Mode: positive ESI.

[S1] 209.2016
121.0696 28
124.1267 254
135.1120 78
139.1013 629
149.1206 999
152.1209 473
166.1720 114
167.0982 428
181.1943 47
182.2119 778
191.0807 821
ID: Tentative composition C13H25N2+. RT 28.9 min.

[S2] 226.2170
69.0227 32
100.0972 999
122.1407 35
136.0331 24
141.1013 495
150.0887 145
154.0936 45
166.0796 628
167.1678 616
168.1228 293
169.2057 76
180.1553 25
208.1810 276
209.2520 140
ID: Tentative composition C14H28NO+. A better scan would help confirm this. RT 29.1 min.

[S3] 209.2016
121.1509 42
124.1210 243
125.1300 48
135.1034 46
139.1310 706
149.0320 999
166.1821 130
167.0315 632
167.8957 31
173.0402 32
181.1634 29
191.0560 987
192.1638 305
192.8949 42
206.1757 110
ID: Ion formula C13H25N2+; adduct and structure open. A better scan would help confirm this. RT 29.1 min.

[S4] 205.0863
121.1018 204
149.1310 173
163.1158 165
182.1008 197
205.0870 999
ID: Ion formula C12H13O3+; adduct and structure open. RT 29.2 min.

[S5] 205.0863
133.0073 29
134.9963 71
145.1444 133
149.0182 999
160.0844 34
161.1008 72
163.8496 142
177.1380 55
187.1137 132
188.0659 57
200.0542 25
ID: Tentative composition C12H13O3+. Much of the strong signal is not assigned to this ion. RT 29.2 min.

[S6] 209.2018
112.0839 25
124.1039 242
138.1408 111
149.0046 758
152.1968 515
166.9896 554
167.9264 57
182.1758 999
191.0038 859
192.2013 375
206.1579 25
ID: Ion formula C13H25N2+; adduct and structure open. A better scan would help confirm this. RT 29.2 min.

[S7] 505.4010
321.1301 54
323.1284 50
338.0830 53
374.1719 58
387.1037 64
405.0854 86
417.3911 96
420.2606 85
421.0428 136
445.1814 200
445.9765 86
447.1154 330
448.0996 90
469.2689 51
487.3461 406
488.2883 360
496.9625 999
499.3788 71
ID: Tentative composition C30H53N2O4+. A better scan would help confirm this. RT 29.4 min.

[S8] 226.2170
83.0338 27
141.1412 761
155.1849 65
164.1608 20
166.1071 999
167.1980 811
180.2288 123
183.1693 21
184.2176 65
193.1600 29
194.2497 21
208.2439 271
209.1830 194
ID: Tentative composition C14H28NO+. A better scan would help confirm this. Much of the strong signal is not assigned to this ion. RT 29.4 min.

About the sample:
Sample origin: Homo sapiens
MS platform: LTQ Velos ETD
Method: LC-MS/MS lipidomics, positive mode
Material: cerebrospinal fluid
Clinical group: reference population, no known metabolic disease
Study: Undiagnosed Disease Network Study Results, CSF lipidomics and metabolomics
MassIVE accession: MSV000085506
